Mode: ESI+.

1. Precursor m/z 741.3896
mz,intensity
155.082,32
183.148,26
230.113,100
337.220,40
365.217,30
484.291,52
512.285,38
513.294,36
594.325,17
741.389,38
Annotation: [M+H]+ of C36H52N8O9; a weak lead is CCC(C)C(NC(=O)C1CCCN1C(=O)CNC(=O)C1CCCN1C(=O)C(N)Cc1ccccc1)C(=O)N1CCCC1C(=O)NC(CC(N)=O)C(=O)O or something close to it. (p = 0.52). Elutes at 2.6 min.
Annotated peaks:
  155.082: C7H11N2O2+
  741.389: precursor
Structure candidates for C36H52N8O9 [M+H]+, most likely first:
  0.52 CCC(C)C(NC(=O)C1CCCN1C(=O)CNC(=O)C1CCCN1C(=O)C(N)Cc1ccccc1)C(=O)N1CCCC1C(=O)NC(CC(N)=O)C(=O)O
  0.03 CC(C)CC(NC(=O)C1CCCN1C(=O)CNC(=O)C1CCCN1C(=O)C(N)Cc1ccccc1)C(=O)N1CCCC1C(=O)NC(CC(N)=O)C(=O)O (in silico)
  0.45 other

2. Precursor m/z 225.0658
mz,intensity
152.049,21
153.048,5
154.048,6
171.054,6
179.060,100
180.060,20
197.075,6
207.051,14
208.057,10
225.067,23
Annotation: Likely phenazine-1-carboxylic acid, O=C(O)c1cccc2nc3ccccc3nc12 (C13H8N2O2, [M+H]+). Class: Diazanaphthalenes. A better scan would help confirm this. (p = 0.88). Elutes at 3.1 min.
Annotated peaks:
  152.049: C11H6N+
  171.054: C10H7N2O+
  179.060: C12H7N2+
  225.067: precursor
Structure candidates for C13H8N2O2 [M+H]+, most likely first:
  0.88 phenazine-1-carboxylic acid, O=C(O)c1cccc2nc3ccccc3nc12
  0.12 other

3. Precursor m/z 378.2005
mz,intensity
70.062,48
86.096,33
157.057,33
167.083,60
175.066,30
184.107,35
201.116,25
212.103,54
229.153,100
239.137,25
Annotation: Likely magnesium adduct ion: MgC18H30N2O5+. (p = 0.60). Elutes at 2.6 min.

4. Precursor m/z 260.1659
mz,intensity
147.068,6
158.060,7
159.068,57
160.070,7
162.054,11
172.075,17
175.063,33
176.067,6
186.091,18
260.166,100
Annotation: Likely calcium adduct ion: CaC15H26N+. (p = 0.70). Elutes at 4.1 min.

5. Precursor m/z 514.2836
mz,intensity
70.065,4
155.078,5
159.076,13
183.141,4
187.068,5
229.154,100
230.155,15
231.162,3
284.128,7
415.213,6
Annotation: C23H40N5O8+; most likely C23H39N5O8 as [M+H]+. No structure assigned. (p = 0.75). Elutes at 2.4 min.
Annotated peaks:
  159.076: C6H11N2O3+
  229.154: C11H21N2O3+

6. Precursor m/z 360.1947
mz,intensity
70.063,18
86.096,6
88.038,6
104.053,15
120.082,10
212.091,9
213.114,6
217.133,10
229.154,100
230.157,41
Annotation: Best ion formula, uncertain: C16H30N3O4S+. A better scan would help confirm this. (p = 0.61). Elutes at 2.5 min.
Annotated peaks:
  86.096: C5H12N+
  88.038: C3H6NO2+
  104.053: C4H10NS+
  212.091: C10H14NO4+
  213.114: C11H17O4+
  217.133: C13H17N2O+
  229.154: C11H21N2O3+
Structure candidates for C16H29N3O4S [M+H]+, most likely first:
  0.21 Met-Pro-Ile, CCC(C)C(NC(=O)C1CCCN1C(=O)C(N)CCSC)C(=O)O
  0.05 Met-Pro-Leu, CSCCC(N)C(=O)N1CCCC1C(=O)NC(CC(C)C)C(=O)O
  0.74 other

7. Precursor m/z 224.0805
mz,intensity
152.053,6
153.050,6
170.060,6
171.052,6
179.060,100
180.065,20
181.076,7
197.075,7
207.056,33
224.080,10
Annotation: Likely phenazine-1-carboxamide, NC(=O)c1cccc2nc3ccccc3nc12 (C13H9N3O, [M+H]+). Class: Diazanaphthalenes. A better scan would help confirm this. (p = 0.81). Elutes at 3.1 min.
Annotated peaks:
  170.060: C11H8NO+
  179.060: C12H7N2+
  181.076: C12H9N2+
  207.056: C13H7N2O+
  224.080: precursor
Structure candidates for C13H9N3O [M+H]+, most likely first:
  0.81 phenazine-1-carboxamide, NC(=O)c1cccc2nc3ccccc3nc12
  0.19 other

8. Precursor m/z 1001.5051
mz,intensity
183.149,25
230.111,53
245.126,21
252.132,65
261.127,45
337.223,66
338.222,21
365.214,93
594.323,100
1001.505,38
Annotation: Best ion formula, uncertain: C50H69N10O12+. A better scan would help confirm this. (p = 0.72). Elutes at 2.9 min.
Annotated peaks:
  183.149: C10H19N2O+
  1001.505: precursor
Structure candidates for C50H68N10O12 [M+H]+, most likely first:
  0.13 CCC(C)C(NC(=O)C1CCCN1C(=O)CNC(=O)C1CCCN1C(=O)C(Cc1ccccc1)NC(=O)C1CCCN1C(=O)C(N)Cc1ccc(O)cc1)C(=O)N1CCCC1C(=O)NC(CC(N)=O)C(=O)O
  0.87 other

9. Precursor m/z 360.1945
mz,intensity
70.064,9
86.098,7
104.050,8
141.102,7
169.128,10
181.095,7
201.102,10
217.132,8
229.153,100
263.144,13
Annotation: Best ion formula, uncertain: C16H30N3O4S+. A better scan would help confirm this. (p = 0.69). Elutes at 2.5 min.
Annotated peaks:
  70.064: C4H8N+
  86.098: C5H12N+
  104.050: C7H6N+
  141.102: C7H13N2O+
  181.095: C9H13N2O2+
  217.132: C13H17N2O+
  229.153: C11H21N2O3+
  263.144: C11H23N2O3S+
Structure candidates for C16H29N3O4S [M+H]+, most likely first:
  0.24 Met-Pro-Ile, CCC(C)C(NC(=O)C1CCCN1C(=O)C(N)CCSC)C(=O)O
  0.06 Met-Pro-Leu, CSCCC(N)C(=O)N1CCCC1C(=O)NC(CC(C)C)C(=O)O
  0.04 CSCCC(N)C(=O)N1CCC(C(=O)NC(C(=O)O)C(C)C)CC1
  0.66 other

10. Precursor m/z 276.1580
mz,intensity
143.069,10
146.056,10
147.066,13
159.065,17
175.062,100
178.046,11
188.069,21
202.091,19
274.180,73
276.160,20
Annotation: Composition C16H22NO3+; not identified further. A better scan would help confirm this. Elutes at 4.1 min.

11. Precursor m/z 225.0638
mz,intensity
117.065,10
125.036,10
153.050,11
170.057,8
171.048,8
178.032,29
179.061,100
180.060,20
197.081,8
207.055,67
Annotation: Likely phenazine-1-carboxylic acid, O=C(O)c1cccc2nc3ccccc3nc12 (C13H8N2O2, [M+H]+). (p = 0.80). Elutes at 3.2 min.
Annotated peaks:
  125.036: C5H5N2O2+
  179.061: C12H7N2+
  207.055: C13H7N2O+
Structure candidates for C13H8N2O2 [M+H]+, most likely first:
  0.80 phenazine-1-carboxylic acid, O=C(O)c1cccc2nc3ccccc3nc12
  0.20 other

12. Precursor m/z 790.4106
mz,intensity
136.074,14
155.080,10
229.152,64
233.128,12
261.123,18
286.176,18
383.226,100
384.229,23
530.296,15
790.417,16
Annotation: [M+H]+ of C41H55N7O9; a weak lead is CCC(C)C(NC(=O)C1CCCN1C(=O)CNC(=O)C1CCCN1C(=O)C(Cc1ccccc1)NC(=O)C1CCCN1C(=O)C(N)Cc1ccc(O)cc1)C(=O)O or something close to it. (p = 0.68). Elutes at 3.1 min.
Annotated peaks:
  233.128: C13H17N2O2+
  261.123: C14H17N2O3+
  790.417: precursor
Structure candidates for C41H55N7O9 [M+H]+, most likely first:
  0.68 CCC(C)C(NC(=O)C1CCCN1C(=O)CNC(=O)C1CCCN1C(=O)C(Cc1ccccc1)NC(=O)C1CCCN1C(=O)C(N)Cc1ccc(O)cc1)C(=O)O
  0.32 other

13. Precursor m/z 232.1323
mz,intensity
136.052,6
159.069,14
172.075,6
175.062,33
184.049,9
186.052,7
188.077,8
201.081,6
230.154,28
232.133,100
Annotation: Best ion formula, uncertain: C14H18NO2+. (p = 0.65). Elutes at 3.6 min.
Annotated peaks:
  172.075: C11H10NO+
  232.133: precursor
Structure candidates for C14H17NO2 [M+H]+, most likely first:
  0.13 1-hydroxy-2-pentylquinolin-4-one, CCCCCc1cc(=O)c2ccccc2n1O
  0.87 other

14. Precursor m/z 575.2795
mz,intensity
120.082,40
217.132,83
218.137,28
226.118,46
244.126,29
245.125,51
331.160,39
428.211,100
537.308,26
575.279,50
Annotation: [M+H]+ of C27H38N6O8; a weak lead is NC(=O)CCC(NC(=O)C1CCCN1C(=O)C1CCCN1C(=O)C(N)Cc1ccccc1)C(=O)NC(CO)C(=O)O or something close to it. Class: Polypeptides. A better scan would help confirm this. (p = 0.68). Elutes at 2.4 min.
Annotated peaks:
  120.082: C8H10N+
  226.118: C10H16N3O3+
  245.125: C9H17N4O4+
  575.279: precursor
Structure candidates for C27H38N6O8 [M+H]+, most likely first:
  0.68 NC(=O)CCC(NC(=O)C1CCCN1C(=O)C1CCCN1C(=O)C(N)Cc1ccccc1)C(=O)NC(CO)C(=O)O
  0.32 other

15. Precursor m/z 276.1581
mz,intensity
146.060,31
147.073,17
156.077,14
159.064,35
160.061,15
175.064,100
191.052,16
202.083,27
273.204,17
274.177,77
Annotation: Best ion formula, uncertain: C16H22NO3+. A better scan would help confirm this. Much of the strong signal is not assigned to this ion. Elutes at 4.0 min.

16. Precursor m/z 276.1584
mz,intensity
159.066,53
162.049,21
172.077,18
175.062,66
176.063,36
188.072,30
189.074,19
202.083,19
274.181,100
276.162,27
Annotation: Composition C16H22NO3+; not identified further. Much of the strong signal is not assigned to this ion. Elutes at 4.2 min.

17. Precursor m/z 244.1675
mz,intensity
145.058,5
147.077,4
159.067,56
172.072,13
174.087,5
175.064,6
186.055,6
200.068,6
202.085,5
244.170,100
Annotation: C16H22NO+; most likely C16H21NO as [M+H]+. No structure assigned. (p = 0.79). Elutes at 4.1 min.
Structure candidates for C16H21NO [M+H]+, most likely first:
  0.23 HHQ, CCCCCCCc1cc(=O)c2ccccc2[nH]1
  0.06 2-(5-methylhexyl)-1H-quinolin-4-one, CC(C)CCCCc1cc(=O)c2ccccc2[nH]1
  0.71 other

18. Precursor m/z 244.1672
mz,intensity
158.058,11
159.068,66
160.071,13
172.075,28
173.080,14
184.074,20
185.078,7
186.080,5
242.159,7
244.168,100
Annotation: Likely HHQ, CCCCCCCc1cc(=O)c2ccccc2[nH]1 (C16H21NO, [M+H]+). Class: Quinolines and derivatives. (p = 0.85). Elutes at 3.8 min.
Annotated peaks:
  172.075: C11H10NO+ (piece *CCc1cc(=O)c2ccccc2[nH]1)
  244.168: precursor
Structure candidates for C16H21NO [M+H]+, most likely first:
  0.85 HHQ, CCCCCCCc1cc(=O)c2ccccc2[nH]1
  0.15 other

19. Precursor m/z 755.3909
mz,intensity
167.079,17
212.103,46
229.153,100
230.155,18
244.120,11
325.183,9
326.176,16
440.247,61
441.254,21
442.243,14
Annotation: C33H55N8O12+; most likely C33H54N8O12 as [M+H]+. No structure assigned. A better scan would help confirm this. (p = 0.83). Elutes at 2.7 min.
Annotated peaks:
  212.103: C9H14N3O3+

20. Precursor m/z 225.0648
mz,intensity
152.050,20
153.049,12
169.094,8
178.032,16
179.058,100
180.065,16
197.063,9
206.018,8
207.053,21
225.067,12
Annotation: Best ion formula, uncertain: C13H9N2O2+. A better scan would help confirm this. Elutes at 3.2 min.

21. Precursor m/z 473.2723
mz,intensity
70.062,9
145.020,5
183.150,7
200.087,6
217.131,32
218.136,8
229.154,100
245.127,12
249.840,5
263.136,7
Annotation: Best ion formula, uncertain: C25H37N4O5+. A better scan would help confirm this. (p = 0.63). Elutes at 2.9 min.
Annotated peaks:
  183.150: C10H19N2O+
  229.154: C11H21N2O3+
  245.127: C14H17N2O2+
Structure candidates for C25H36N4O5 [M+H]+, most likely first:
  0.10 CCC(C)C(NC(=O)C1CCCN1C(=O)C(Cc1ccccc1)NC(=O)C1CCCN1)C(=O)O (in silico)
  0.90 other

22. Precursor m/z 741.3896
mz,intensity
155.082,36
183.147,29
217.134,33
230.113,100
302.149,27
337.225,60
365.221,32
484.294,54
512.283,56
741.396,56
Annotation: [M+H]+ of C36H52N8O9; a weak lead is CCC(C)C(NC(=O)C1CCCN1C(=O)CNC(=O)C1CCCN1C(=O)C(N)Cc1ccccc1)C(=O)N1CCCC1C(=O)NC(CC(N)=O)C(=O)O or something close to it. (p = 0.64). Elutes at 2.8 min.
Annotated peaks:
  155.082: C7H11N2O2+
  217.134: C13H17N2O+
  741.396: precursor
Structure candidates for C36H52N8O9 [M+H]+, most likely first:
  0.64 CCC(C)C(NC(=O)C1CCCN1C(=O)CNC(=O)C1CCCN1C(=O)C(N)Cc1ccccc1)C(=O)N1CCCC1C(=O)NC(CC(N)=O)C(=O)O
  0.03 CC(C)CC(NC(=O)C1CCCN1C(=O)CNC(=O)C1CCCN1C(=O)C(N)Cc1ccccc1)C(=O)N1CCCC1C(=O)NC(CC(N)=O)C(=O)O (in silico)
  0.33 other

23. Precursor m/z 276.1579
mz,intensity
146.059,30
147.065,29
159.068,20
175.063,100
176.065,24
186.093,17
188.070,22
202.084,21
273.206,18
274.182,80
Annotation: C16H22NO3+; most likely C16H21NO3 as [M+H]+. No structure assigned. Class: Quinolines and derivatives. (p = 0.83). Elutes at 4.1 min.
Annotated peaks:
  146.059: C9H8NO+
  186.093: C12H12NO+
  188.070: C11H10NO2+
  202.084: C12H12NO2+
Structure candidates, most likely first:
  0.14 2-heptyl-1,3-dihydroxyquinolin-4-one, CCCCCCCc1c(O)c(=O)c2ccccc2n1O as [M+H]+
  0.11 1-hydroxy-2-(7-hydroxyheptyl)quinolin-1-ium-4-ol, OCCCCCCCc1cc(O)c2ccccc2[n+]1O as [M+H]+
  0.11 3-hydroxy-2-(7-hydroxyheptyl)-1H-quinolin-4-one, OCCCCCCCc1nc2ccccc2c(O)c1O as [M+H]+ (in silico)
  0.64 other

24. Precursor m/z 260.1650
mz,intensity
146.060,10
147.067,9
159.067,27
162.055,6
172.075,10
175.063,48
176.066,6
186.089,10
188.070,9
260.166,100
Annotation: Likely calcium adduct ion: CaC15H26N+. (p = 0.70). Elutes at 4.0 min.

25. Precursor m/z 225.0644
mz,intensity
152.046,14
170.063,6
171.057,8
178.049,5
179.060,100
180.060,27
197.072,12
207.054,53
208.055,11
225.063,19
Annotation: Likely phenazine-1-carboxylic acid, O=C(O)c1cccc2nc3ccccc3nc12 (C13H8N2O2, [M+H]+). A better scan would help confirm this. (p = 0.88). Elutes at 3.4 min.
Annotated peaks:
  171.057: C10H7N2O+
  179.060: C12H7N2+
  197.072: C12H9N2O+
  207.054: C13H7N2O+
Structure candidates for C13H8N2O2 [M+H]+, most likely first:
  0.88 phenazine-1-carboxylic acid, O=C(O)c1cccc2nc3ccccc3nc12
  0.12 other

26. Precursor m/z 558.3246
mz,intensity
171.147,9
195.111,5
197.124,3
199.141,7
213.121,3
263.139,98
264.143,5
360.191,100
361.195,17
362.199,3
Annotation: [M+H]+ of C29H43N5O6; probably CC(C)C(N)C(=O)NC(C(=O)N1CCCC1C(=O)N1CCCC1C(=O)NC(Cc1ccccc1)C(=O)O)C(C)C or a near isomer. (p = 0.77). Elutes at 2.8 min.
Annotated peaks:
  263.139: C14H19N2O3+
Structure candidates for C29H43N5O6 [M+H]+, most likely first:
  0.77 CC(C)C(N)C(=O)NC(C(=O)N1CCCC1C(=O)N1CCCC1C(=O)NC(Cc1ccccc1)C(=O)O)C(C)C
  0.23 other

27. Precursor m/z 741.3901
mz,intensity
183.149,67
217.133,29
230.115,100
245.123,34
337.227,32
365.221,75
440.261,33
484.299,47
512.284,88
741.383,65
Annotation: [M+H]+ of C36H52N8O9; a weak lead is CCC(C)C(NC(=O)C1CCCN1C(=O)CNC(=O)C1CCCN1C(=O)C(N)Cc1ccccc1)C(=O)N1CCCC1C(=O)NC(CC(N)=O)C(=O)O or something close to it. Class: Polypeptides. (p = 0.63). Elutes at 2.7 min.
Annotated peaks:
  183.149: C10H19N2O+
  217.133: C13H17N2O+
Structure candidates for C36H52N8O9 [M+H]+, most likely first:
  0.63 CCC(C)C(NC(=O)C1CCCN1C(=O)CNC(=O)C1CCCN1C(=O)C(N)Cc1ccccc1)C(=O)N1CCCC1C(=O)NC(CC(N)=O)C(=O)O
  0.37 other

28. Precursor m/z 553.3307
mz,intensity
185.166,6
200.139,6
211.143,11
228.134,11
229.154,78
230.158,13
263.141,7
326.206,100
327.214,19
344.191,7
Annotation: [M+H]+ of C26H44N6O7; a weak lead is CCC(C)C(NC(=O)C(N)CC(N)=O)C(=O)N1CCCC1C(=O)N1CCCC1C(=O)NC(CC(C)C)C(=O)O or something close to it. Class: Polypeptides. (p = 0.51). Elutes at 2.7 min.
Annotated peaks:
  185.166: C10H21N2O+
  200.139: C9H18N3O2+
  211.143: C11H19N2O2+
  228.134: C10H18N3O3+
  229.154: C11H21N2O3+
  344.191: C14H26N5O5+
Structure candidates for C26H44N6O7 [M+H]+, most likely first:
  0.08 CCC(C)C(NC(=O)C(N)CC(N)=O)C(=O)N1CCCC1C(=O)N1CCCC1C(=O)NC(CC(C)C)C(=O)O
  0.07 CC(C)CC(NC(=O)C1CCCN1C(=O)C1CCCN1C(=O)C(NC(=O)C(N)CCC(N)=O)C(C)C)C(=O)O (in silico)
  0.04 CCC(C)C(NC(=O)C1CCCN1C(=O)C1CCCN1C(=O)C(NC(=O)C(N)CC(N)=O)C(C)CC)C(=O)O (in silico)
  0.81 other

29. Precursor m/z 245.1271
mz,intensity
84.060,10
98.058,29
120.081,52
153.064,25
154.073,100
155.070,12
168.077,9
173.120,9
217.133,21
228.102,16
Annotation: [M+H]+ of C14H16N2O2; a weak lead is cyclo(L-Phe-D-Pro), O=C1NC(Cc2ccccc2)C(=O)N2CCCC12 or something close to it. (p = 0.55). Elutes at 2.4 min.
Annotated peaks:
  120.081: C8H10N+
  153.064: C7H9N2O2+
  217.133: C13H17N2O+
  228.102: C14H14NO2+
Structure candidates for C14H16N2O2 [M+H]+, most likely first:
  0.33 cyclo(L-Phe-D-Pro), O=C1NC(Cc2ccccc2)C(=O)N2CCCC12
  0.67 other

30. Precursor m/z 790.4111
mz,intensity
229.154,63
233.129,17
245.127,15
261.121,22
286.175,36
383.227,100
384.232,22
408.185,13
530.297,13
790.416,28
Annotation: [M+H]+ of C41H55N7O9; probably CCC(C)C(NC(=O)C1CCCN1C(=O)CNC(=O)C1CCCN1C(=O)C(Cc1ccccc1)NC(=O)C1CCCN1C(=O)C(N)Cc1ccc(O)cc1)C(=O)O or a near isomer. (p = 0.71). Elutes at 3.1 min.
Annotated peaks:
  229.154: C11H21N2O3+
  233.129: C13H17N2O2+
  790.416: precursor
Structure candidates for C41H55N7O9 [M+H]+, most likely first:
  0.71 CCC(C)C(NC(=O)C1CCCN1C(=O)CNC(=O)C1CCCN1C(=O)C(Cc1ccccc1)NC(=O)C1CCCN1C(=O)C(N)Cc1ccc(O)cc1)C(=O)O
  0.29 other

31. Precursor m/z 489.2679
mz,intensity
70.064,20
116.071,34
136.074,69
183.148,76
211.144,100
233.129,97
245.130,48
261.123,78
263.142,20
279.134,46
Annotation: [M+H]+ of C25H36N4O6; a weak lead is CC(C)CC(N)C(=O)N1CCCC1C(=O)NC(Cc1ccc(O)cc1)C(=O)N1CCCC1C(=O)O or something close to it. Class: Polypeptides. (p = 0.53). Elutes at 2.5 min.
Annotated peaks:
  70.064: C4H8N+
  116.071: C5H10NO2+
  183.148: C10H19N2O+
  211.144: C11H19N2O2+
  233.129: C13H17N2O2+
  261.123: C14H17N2O3+
  263.142: C19H19O+
  279.134: C14H19N2O4+
Structure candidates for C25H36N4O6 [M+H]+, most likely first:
  0.38 CC(C)CC(N)C(=O)N1CCCC1C(=O)NC(Cc1ccc(O)cc1)C(=O)N1CCCC1C(=O)O
  0.06 CCC(C)C(N)C(=O)N1CCCC1C(=O)NC(Cc1ccc(O)cc1)C(=O)N1CCCC1C(=O)O (in silico)
  0.56 other

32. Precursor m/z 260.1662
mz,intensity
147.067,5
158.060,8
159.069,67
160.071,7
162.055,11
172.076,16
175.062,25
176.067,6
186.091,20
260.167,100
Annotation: Likely calcium adduct ion: CaC15H26N+. (p = 0.70). Elutes at 4.1 min.

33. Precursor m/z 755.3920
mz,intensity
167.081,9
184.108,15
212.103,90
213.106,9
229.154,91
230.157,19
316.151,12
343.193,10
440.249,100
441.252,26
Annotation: C33H55N8O12+; most likely C33H54N8O12 as [M+H]+. No structure assigned. (p = 0.90). Elutes at 2.6 min.
Annotated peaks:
  184.108: C8H14N3O2+
  212.103: C9H14N3O3+

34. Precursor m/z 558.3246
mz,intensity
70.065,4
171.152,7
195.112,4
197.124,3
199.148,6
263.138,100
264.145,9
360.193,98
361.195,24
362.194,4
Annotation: [M+H]+ of C29H43N5O6; probably CC(C)C(N)C(=O)NC(C(=O)N1CCCC1C(=O)N1CCCC1C(=O)NC(Cc1ccccc1)C(=O)O)C(C)C or a near isomer. Class: Polypeptides. (p = 0.78). Elutes at 2.8 min.
Annotated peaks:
  70.065: C4H8N+
  199.148: C15H19+
  360.193: C19H26N3O4+
Structure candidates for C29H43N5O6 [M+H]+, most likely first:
  0.78 CC(C)C(N)C(=O)NC(C(=O)N1CCCC1C(=O)N1CCCC1C(=O)NC(Cc1ccccc1)C(=O)O)C(C)C
  0.22 other

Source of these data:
Species: Pseudomonas aeruginosa
MS platform: microTOF LC
This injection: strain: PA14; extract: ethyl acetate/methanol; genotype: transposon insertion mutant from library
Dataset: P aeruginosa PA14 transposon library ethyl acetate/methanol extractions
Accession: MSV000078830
